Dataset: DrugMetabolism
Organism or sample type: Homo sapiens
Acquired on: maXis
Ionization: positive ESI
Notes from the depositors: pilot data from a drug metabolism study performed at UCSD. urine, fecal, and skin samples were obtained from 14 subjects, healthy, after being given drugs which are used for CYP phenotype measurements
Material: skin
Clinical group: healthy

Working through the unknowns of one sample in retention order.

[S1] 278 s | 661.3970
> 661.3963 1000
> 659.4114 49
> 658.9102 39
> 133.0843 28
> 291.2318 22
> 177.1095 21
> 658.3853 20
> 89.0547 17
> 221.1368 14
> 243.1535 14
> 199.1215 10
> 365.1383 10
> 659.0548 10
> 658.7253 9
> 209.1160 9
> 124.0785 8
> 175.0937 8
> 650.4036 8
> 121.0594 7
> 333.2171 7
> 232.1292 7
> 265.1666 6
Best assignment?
Ion formula probably C30H61O15+.

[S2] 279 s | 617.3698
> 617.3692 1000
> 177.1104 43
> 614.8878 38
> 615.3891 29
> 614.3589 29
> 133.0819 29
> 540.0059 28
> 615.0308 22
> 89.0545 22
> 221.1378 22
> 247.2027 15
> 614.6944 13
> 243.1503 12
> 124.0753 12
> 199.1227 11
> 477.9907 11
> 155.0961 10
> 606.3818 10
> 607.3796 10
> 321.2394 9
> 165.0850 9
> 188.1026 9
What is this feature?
Ion formula probably C28H57O14+. A better scan would help confirm this.

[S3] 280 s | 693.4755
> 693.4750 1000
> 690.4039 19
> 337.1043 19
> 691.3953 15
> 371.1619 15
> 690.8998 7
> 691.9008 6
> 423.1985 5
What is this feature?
Ion formula probably C34H70NaO12+. A better scan would help confirm this.
